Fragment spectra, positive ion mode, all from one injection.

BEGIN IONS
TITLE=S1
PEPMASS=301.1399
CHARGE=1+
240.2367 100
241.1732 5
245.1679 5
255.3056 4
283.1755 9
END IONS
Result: Ion formula C16H22NaO4+; adduct and structure open. Another ion of the same compound would help confirm this. RT = 5.9 min

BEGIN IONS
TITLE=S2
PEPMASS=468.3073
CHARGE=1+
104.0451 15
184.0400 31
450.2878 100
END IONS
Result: Ion formula C22H47NO7P+; adduct and structure open. A better scan would help confirm this. Some main peaks are unassigned, so the spectrum may be mixed. RT = 6.2 min

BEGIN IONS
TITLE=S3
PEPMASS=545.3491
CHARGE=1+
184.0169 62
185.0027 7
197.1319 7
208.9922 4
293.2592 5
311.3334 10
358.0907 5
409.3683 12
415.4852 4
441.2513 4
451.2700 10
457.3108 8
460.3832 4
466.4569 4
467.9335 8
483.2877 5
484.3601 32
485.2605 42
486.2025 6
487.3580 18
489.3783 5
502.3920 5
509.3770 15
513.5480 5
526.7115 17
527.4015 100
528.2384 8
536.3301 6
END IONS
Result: Tentative composition C31H50N2O4P+. Another ion of the same compound would help confirm this. RT = 6.2 min

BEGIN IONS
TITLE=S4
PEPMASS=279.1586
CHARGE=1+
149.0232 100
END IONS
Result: Tentatively Dibutyl phthalate, CCCCOC(=O)c1ccccc1C(=O)OCCCC or a related isomer (C16H22O4, [M+H]+). Likely class: Benzene and substituted derivatives. Confidence 0.52. RT = 6.2 min.
Ranked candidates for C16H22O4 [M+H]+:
  Dibutyl phthalate, CCCCOC(=O)c1ccccc1C(=O)OCCCC: 0.52
  Diisobutyl phthalate, CC(C)COC(=O)c1ccccc1C(=O)OCC(C)C: 0.07
  MEHP, CCCCC(CC)COC(=O)c1ccccc1C(=O)O: 0.05
  other: 0.36
Fragment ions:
  149.0232: C8H5O3+

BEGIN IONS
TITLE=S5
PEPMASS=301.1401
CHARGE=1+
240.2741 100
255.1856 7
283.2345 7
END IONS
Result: Ion formula C16H22NaO4+; adduct and structure open. Another ion of the same compound would help confirm this. RT = 6.3 min

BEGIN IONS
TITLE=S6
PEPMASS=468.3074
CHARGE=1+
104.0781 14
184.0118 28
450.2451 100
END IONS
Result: Tentative composition C22H47NO7P+. A better scan would help confirm this. Some main peaks are unassigned, so the spectrum may be mixed. RT = 6.3 min

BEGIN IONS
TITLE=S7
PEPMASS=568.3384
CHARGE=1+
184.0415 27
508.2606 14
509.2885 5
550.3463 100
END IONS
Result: Ion formula C30H51NO7P+; adduct and structure open. A better scan would help confirm this. Some main peaks are unassigned, so the spectrum may be mixed. RT = 6.5 min

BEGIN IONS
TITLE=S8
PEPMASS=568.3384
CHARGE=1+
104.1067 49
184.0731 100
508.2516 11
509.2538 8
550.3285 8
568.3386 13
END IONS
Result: Tentatively the lipid LPC 22:6 (C30H50NO7P, [M+H]+). Confidence 0.56. RT = 6.7 min.
Fragment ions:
  568.3386: C30H51NO7P+ (precursor)
  550.3285: C30H49NO6P+ (H2O lost)
  184.0731: C5H15NO4P+
  104.1067: C5H14NO+

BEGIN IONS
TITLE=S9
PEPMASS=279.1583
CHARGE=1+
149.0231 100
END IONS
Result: Likely formula C16H22O4 ([M+H]+, ion C16H23O4+). Likely class: Benzene and substituted derivatives. Confidence 0.85. RT = 6.8 min.
Ranked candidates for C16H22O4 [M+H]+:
  Dibutyl phthalate, CCCCOC(=O)c1ccccc1C(=O)OCCCC: 0.30
  Octyl hydrogen phthalate, CCCCCCCCOC(=O)c1ccccc1C(=O)O: 0.05
  Diisobutyl phthalate, CC(C)COC(=O)c1ccccc1C(=O)OCC(C)C: 0.05
  other: 0.60
Fragment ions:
  149.0231: C8H5O3+

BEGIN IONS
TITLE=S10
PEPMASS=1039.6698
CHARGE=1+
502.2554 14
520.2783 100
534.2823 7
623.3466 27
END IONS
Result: Tentative composition C52H101N2O14P2+. A better scan would help confirm this. Some main peaks are unassigned, so the spectrum may be mixed. RT = 6.8 min

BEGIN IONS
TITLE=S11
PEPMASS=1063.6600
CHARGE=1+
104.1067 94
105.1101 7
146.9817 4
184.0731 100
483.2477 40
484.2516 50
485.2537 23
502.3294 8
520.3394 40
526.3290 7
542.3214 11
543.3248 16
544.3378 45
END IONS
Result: Tentative composition C52H100N2NaO14P2+. The selected precursor is its M+2 isotope peak. Confidence 0.85. RT = 6.9 min

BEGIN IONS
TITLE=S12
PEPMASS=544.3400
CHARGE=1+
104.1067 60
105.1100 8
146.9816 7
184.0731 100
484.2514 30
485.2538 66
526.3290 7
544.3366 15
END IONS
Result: Probably LPC 20:4, C28H50NO7P, as [M+H]+. Confidence 0.75. RT = 6.9 min.
Fragment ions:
  544.3366: C28H51NO7P+ (precursor)
  526.3290: C28H49NO6P+ (H2O lost)
  184.0731: C5H15NO4P+
  104.1067: C5H14NO+

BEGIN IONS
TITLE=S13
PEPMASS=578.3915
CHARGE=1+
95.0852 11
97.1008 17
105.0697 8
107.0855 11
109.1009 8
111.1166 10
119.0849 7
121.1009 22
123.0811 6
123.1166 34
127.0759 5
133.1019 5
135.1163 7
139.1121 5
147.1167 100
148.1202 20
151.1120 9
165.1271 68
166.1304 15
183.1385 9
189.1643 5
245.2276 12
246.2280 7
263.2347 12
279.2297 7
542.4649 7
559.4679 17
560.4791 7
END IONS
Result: Small ions: 165.1271 C11H17O+, 151.1120 C10H15O+, 147.1167 C11H15+, 139.1121 C9H15O+, 135.1163 C10H15+, 123.1166 C9H15+, 121.1009 C9H13+, 119.0849 C9H11+, 111.1166 C8H15+, 109.1009 C8H13+, 107.0855 C8H11+, 105.0697 C8H9+, 97.1008 C7H13+, 95.0852 C7H11+. RT = 7.0 min

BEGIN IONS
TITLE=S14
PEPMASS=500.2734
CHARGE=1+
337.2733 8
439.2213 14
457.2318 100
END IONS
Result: Tentatively the lipid LPE 18:2 (C23H44NO7P, [M+Na]+). Confidence 0.53. RT = 7.0 min.
Fragment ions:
  457.2318: C21H39NaO7P+ (C2H5N lost)
  439.2213: C21H37NaO6P+ (C2H7NO lost)
  337.2733: C21H37O3+

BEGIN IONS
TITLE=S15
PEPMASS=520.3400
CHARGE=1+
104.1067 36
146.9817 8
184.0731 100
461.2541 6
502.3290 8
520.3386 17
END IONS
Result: Likely formula C26H50NO7P ([M+H]+, ion C26H51NO7P+). Likely class: Glycerophospholipids. Confidence 0.96. RT = 7.2 min.
Fragment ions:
  520.3386: C26H51NO7P+ (precursor)
  502.3290: C26H49NO6P+ (H2O lost)
  184.0731: C5H15NO4P+
  104.1067: C5H14NO+

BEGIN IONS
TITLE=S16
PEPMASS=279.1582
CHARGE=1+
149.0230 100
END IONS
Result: Tentatively Dibutyl phthalate, CCCCOC(=O)c1ccccc1C(=O)OCCCC or a related isomer (C16H22O4, [M+H]+). Likely class: Benzene and substituted derivatives. Confidence 0.52. RT = 7.3 min.
Ranked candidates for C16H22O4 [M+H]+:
  Dibutyl phthalate, CCCCOC(=O)c1ccccc1C(=O)OCCCC: 0.52
  Diisobutyl phthalate, CC(C)COC(=O)c1ccccc1C(=O)OCC(C)C: 0.07
  MEHP, CCCCC(CC)COC(=O)c1ccccc1C(=O)O: 0.05
  other: 0.36
Fragment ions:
  149.0230: C8H5O3+

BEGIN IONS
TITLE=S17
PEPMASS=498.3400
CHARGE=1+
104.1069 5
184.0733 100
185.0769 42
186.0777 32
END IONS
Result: No confident match or formula. RT = 7.3 min

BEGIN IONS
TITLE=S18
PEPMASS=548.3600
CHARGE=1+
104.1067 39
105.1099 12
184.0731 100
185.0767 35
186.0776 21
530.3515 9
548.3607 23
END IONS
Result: Tentatively the lipid LPC 20:3 (C28H52NO7P, [M+H]+). The selected precursor is its M+2 isotope peak. Confidence 0.55. RT = 7.3 min

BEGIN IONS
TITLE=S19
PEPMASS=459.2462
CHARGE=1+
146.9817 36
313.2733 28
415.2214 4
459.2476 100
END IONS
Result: Tentatively C=COP(=O)(O)OCC(O)COC(=O)CCCCCCCCCCCCCCC or a related isomer (C21H41O7P, [M+Na]+). Likely class: Glycerophospholipids. Confidence 0.51. RT = 7.6 min.
Ranked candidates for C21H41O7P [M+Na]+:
  C=COP(=O)(O)OCC(O)COC(=O)CCCCCCCCCCCCCCC: 0.25
  CCCCCCCCCCCCCCCC(=O)OCC(O)COP1(=O)OCCO1 (in silico): 0.10
  other: 0.65
Fragment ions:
  459.2476: C21H41NaO7P+ (precursor)
  415.2214: C19H37NaO6P+ (C2H4O lost)
  313.2733: C19H37O3+
  146.9817: C2H5NaO4P+

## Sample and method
Organism or sample type: Homo sapiens
Mass spectrometer: LTQ Velos ETD
Preparation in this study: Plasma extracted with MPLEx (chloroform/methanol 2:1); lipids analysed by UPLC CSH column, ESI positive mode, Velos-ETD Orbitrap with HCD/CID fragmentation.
Method: LC-MS/MS lipidomics, positive mode
Clinical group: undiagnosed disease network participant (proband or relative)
Material: blood plasma
Data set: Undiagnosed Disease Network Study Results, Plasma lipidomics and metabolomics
